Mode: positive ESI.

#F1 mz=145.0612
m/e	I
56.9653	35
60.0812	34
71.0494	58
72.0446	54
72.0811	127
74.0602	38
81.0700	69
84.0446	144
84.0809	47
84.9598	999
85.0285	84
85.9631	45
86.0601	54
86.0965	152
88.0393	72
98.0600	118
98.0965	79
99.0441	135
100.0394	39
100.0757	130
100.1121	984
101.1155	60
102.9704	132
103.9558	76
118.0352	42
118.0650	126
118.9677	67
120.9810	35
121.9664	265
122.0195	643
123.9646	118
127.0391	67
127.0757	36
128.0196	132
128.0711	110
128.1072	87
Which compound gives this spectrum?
Tentative composition C5H9N2O3+. May be an in-source fragment. Much of the strong signal is not assigned to this ion. Eluted at 58 s.

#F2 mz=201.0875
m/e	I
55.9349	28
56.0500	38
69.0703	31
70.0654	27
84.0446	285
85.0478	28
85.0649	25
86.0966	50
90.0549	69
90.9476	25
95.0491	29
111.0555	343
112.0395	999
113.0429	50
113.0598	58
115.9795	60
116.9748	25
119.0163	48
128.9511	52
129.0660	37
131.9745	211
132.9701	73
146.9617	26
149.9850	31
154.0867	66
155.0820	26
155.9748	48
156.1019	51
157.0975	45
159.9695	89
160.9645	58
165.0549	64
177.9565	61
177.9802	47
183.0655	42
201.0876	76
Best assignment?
Tentative composition C8H13N2O4+. This spectrum alone may not be enough to confirm it. (p = 0.84). Eluted at 59 s.
Peak assignments: 201.0876 C8H13N2O4+ (precursor); 157.0975 C7H13N2O2+ (loss of CO2); 112.0395 C5H6NO2+ (loss of C3H7NO2); 111.0555 C5H7N2O+ (loss of C3H6O3); 90.0549 C3H8NO2+ (loss of C5H5NO2); 86.0966 C5H12N+ (loss of C3HNO4); 84.0446 C4H6NO+ (loss of C4H7NO3)

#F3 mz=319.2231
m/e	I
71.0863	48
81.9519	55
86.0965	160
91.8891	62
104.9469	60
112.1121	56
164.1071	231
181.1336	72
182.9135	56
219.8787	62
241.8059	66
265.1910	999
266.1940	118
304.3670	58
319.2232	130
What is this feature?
Neutral losses: 3 H2O to 265.1910. Fragments with one fitting formula: 112.1121 C7H14N+, 86.0965 C5H12N+. Possible markers: 86.0965 (leucine or isoleucine immonium). Candidate ion formulas, none certain: C15H31N2O5+ (45% of fragment height). Eluted at 66 s.

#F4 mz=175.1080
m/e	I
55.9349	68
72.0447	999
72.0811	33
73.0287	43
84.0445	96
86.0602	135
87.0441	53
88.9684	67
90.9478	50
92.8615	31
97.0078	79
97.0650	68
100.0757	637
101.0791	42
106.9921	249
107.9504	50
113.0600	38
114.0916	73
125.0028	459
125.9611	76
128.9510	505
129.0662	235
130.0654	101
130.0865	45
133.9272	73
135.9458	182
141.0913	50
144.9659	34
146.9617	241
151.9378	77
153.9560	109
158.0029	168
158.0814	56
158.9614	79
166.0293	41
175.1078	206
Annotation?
Tentative composition C7H15N2O3+. This ion alone may not settle the call. Eluted at 66 s.

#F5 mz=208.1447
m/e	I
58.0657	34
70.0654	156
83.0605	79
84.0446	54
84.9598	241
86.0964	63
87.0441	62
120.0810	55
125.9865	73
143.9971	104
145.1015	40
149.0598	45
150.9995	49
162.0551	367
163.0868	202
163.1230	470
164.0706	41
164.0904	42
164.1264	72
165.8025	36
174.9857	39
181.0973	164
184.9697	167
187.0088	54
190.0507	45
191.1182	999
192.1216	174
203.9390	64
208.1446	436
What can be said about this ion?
Ion C11H18N3O+, likely [M+H]+ of C11H17N3O; structure open. (p = 0.78). Eluted at 71 s.
Peak assignments: 208.1446 C11H18N3O+ (precursor); 191.1182 C11H15N2O+ (loss of NH3); 163.1230 C10H15N2+ (loss of CH3NO); 163.0868 C9H11N2O+ (loss of C2H7N); 120.0810 C8H10N+ (loss of C3H8N2O); 86.0964 C5H12N+ (loss of C6H6N2O); 84.0446 C4H6NO+ (loss of C7H12N2); 83.0605 C4H7N2+ (loss of C7H11NO); 70.0654 C4H8N+ (loss of C7H10N2O)

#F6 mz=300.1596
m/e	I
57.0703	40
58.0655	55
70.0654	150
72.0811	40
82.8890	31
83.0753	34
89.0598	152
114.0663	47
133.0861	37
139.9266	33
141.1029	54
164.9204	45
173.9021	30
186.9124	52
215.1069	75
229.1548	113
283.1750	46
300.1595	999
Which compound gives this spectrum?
Tentative composition C18H22NO3+. (p = 0.74). Eluted at 74 s.
Peak assignments: 300.1595 C18H22NO3+ (precursor); 215.1069 C14H15O2+ (loss of C4H7NO); 72.0811 C4H10N+; 70.0654 C4H8N+; 58.0655 C3H8N+; 57.0703 C4H9+

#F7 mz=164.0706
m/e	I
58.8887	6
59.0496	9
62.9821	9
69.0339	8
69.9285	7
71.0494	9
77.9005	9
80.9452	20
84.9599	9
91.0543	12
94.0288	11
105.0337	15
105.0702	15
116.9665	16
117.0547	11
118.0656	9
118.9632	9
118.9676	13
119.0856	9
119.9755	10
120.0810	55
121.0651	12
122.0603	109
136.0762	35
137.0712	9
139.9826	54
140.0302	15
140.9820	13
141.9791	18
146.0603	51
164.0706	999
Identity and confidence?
Ion C9H10NO2+, likely [M+H]+ of C9H9NO2; structure open. (p = 0.87). Eluted at 76 s.
Peak assignments: 164.0706 C9H10NO2+ (precursor); 146.0603 C9H8NO+ (loss of H2O); 136.0762 C8H10NO+ (loss of CO); 122.0603 C7H8NO+ (loss of C2H2O); 121.0651 C8H9O+ (loss of HNCO); 120.0810 C8H10N+ (loss of CO2); 118.0656 C8H8N+ (loss of CH2O2); 105.0702 C8H9+ (loss of CHNO2); 105.0337 C7H5O+ (loss of C2H5NO); 94.0288 C5H4NO+ (loss of C4H6O); 91.0543 C7H7+ (loss of C2H3NO2); 71.0494 C4H7O+ (loss of C5H3NO); 69.0339 C4H5O+ (loss of C5H5NO); 59.0496 C3H7O+ (loss of C6H3NO)

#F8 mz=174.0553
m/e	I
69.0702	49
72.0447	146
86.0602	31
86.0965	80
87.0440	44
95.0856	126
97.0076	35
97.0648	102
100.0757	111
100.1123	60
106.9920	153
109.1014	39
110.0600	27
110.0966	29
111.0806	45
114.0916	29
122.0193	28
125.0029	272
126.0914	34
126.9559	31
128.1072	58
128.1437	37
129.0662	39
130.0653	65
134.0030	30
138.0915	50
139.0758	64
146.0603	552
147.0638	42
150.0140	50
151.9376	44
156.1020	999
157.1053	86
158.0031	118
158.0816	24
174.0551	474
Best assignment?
Ion C10H8NO2+, likely [M+H]+ of C10H7NO2; structure open. Much of the strong signal is not assigned to this ion. Eluted at 77 s.

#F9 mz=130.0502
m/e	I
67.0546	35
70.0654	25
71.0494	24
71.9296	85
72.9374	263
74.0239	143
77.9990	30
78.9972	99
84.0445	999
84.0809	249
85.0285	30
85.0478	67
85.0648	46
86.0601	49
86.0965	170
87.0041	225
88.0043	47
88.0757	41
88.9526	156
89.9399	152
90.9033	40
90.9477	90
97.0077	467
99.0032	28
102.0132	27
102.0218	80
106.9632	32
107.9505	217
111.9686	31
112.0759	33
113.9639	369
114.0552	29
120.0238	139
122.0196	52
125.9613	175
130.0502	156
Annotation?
Ion C5H8NO3+, likely [M+H]+ of C5H7NO3; structure open. Much of the strong signal is not assigned to this ion. Eluted at 97 s.

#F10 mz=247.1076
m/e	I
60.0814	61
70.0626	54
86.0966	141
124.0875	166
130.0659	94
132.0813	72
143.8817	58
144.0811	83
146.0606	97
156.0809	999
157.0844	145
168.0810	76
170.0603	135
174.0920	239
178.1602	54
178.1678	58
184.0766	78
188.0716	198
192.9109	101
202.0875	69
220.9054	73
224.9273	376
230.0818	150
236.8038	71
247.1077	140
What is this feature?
Ion C13H15N2O3+, likely [M+H]+ of C13H14N2O3; structure open. (p = 0.89). Eluted at 99 s.
Possible structures for C13H14N2O3 [M+H]+ (probability): O=C(O)C1Cc2c([nH]c3ccccc23)C(CO)N1, p=0.28; N-Acetyltryptophan, CC(=O)NC(Cc1c[nH]c2ccccc12)C(=O)O, p=0.04; something else, p=0.68
Peak assignments: 247.1077 C13H15N2O3+ (precursor); 230.0818 C13H12NO3+ (loss of NH3); 202.0875 C12H12NO2+ (loss of CH3NO); 188.0716 C11H10NO2+ (loss of C2H5NO); 184.0766 C12H10NO+ (loss of CH5NO2); 174.0920 C11H12NO+ (loss of C2H3NO2); 170.0603 C11H8NO+ (loss of C2H7NO2); 168.0810 C12H10N+ (loss of CH5NO3); 156.0809 C11H10N+ (loss of C2H5NO3); 146.0606 C9H8NO+ (loss of C4H7NO2); 144.0811 C10H10N+ (loss of C3H5NO3); 132.0813 C9H10N+ (loss of C4H5NO3); 130.0659 C9H8N+ (loss of C4H7NO3); 60.0814 C3H10N+ (loss of C10H5NO3)

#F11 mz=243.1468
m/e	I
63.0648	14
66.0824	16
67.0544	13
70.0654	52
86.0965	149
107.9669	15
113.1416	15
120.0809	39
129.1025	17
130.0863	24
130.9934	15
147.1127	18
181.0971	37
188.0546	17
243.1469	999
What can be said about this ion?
Tentatively prilocaine, CCCNC(C)C(=O)Nc1ccccc1C or a related isomer (C13H20N2O, [M+Na]+). Likely class: Carboxylic acids and derivatives. (p = 0.57). Eluted at 100 s.
Possible structures for C13H20N2O [M+Na]+ (probability): prilocaine, CCCNC(C)C(=O)Nc1ccccc1C, p=0.33; something else, p=0.67
Peak assignments: 243.1469 C13H20N2NaO+ (precursor); 129.1025 C6H13N2O+ (loss of C7H7Na); 120.0809 C8H10N+ (loss of C5H10NNaO); 86.0965 C5H12N+ (loss of C8H8NNaO); 70.0654 C4H8N+ (loss of C9H12NNaO); 67.0544 C5H7+ (loss of C8H13N2NaO)

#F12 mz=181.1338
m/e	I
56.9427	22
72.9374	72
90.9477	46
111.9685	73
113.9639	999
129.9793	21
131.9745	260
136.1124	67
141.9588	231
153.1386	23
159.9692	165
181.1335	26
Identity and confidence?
Tentative composition C10H17N2O+. This spectrum alone may not be enough to confirm it. Much of the strong signal is not assigned to this ion. Eluted at 110 s.

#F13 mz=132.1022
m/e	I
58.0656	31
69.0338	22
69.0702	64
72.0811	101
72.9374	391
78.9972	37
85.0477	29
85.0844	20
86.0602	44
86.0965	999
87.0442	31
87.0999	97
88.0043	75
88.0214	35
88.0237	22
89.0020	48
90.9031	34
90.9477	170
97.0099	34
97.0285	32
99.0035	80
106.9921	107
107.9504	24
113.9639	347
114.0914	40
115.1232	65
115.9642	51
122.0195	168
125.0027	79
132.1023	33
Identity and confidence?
Ion C6H14NO2+, likely [M+H]+ of C6H13NO2; structure open. Much of the strong signal is not assigned to this ion. Eluted at 117 s.

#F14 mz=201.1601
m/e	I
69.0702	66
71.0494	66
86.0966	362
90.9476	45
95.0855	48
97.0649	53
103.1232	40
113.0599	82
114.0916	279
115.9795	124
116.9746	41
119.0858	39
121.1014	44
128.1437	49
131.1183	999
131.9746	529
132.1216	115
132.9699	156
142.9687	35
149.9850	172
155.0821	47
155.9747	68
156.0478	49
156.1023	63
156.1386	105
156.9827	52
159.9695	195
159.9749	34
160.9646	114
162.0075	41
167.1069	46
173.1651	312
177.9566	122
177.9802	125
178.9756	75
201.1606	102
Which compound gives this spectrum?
Ion C10H21N2O2+, likely [M+H]+ of C10H20N2O2; structure open. (p = 0.74). Eluted at 123 s.
Peak assignments: 201.1606 C10H21N2O2+ (precursor); 173.1651 C9H21N2O+ (loss of CO); 156.1386 C9H18NO+ (loss of CH3NO); 156.1023 C8H14NO2+ (loss of C2H7N); 131.1183 C6H15N2O+ (loss of C4H6O); 128.1437 C8H18N+ (loss of C2H3NO2); 121.1014 C9H13+ (loss of CH8N2O2); 114.0916 C6H12NO+ (loss of C4H9NO); 113.0599 C6H9O2+ (loss of C4H12N2); 103.1232 C5H15N2+ (loss of C5H6O2); 97.0649 C6H9O+ (loss of C4H12N2O); 95.0855 C7H11+ (loss of C3H10N2O2); 86.0966 C5H12N+ (loss of C5H9NO2); 71.0494 C4H7O+ (loss of C6H14N2O); 69.0702 C5H9+ (loss of C5H12N2O2)

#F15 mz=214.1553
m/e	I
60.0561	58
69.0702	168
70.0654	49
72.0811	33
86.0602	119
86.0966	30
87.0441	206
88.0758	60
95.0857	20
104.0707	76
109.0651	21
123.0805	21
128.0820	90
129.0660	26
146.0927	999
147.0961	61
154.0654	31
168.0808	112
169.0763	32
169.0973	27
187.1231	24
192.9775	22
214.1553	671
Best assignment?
Ion C10H20N3O2+, likely [M+H]+ of C10H19N3O2; structure open. (p = 0.72). Eluted at 126 s.
Possible structures for C10H19N3O2 [M+H]+ (probability): N-(3-carboxypropyl)-N-(3-methyl-2-butenyl) guanidine, CC(C)=CCN(CCCC(=O)O)C(=N)N, p=0.20; CC(C)=CCNC(N)=NCCCC(=O)O, p=0.10; CC(C)=CCOC(=O)CCCN=C(N)N (in silico), p=0.06; something else, p=0.64
Peak assignments: 214.1553 C10H20N3O2+ (precursor); 146.0927 C5H12N3O2+ (loss of C5H8); 128.0820 C5H10N3O+ (loss of C5H10O); 104.0707 C4H10NO2+ (loss of C6H10N2); 88.0758 C4H10NO+ (loss of C6H10N2O); 87.0441 C4H7O2+ (loss of C6H13N3); 86.0602 C4H8NO+ (loss of C6H12N2O); 70.0654 C4H8N+ (loss of C6H12N2O2); 69.0702 C5H9+ (loss of C5H11N3O2)

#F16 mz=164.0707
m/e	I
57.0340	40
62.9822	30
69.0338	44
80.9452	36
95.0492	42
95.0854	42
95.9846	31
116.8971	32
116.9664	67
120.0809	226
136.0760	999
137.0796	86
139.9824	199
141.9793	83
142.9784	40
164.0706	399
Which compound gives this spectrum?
Tentatively Tyrosine, NC(Cc1ccc(O)cc1)C(=O)O or a related isomer (C9H11NO3, [M+H-H2O]+). (p = 0.56). Eluted at 126 s.
Peak assignments: 164.0706 C9H10NO2+ (precursor); 136.0760 C8H10NO+ (loss of CO); 120.0809 C8H10N+ (loss of CO2); 95.0492 C6H7O+ (loss of C3H3NO); 69.0338 C4H5O+ (loss of C5H5NO)
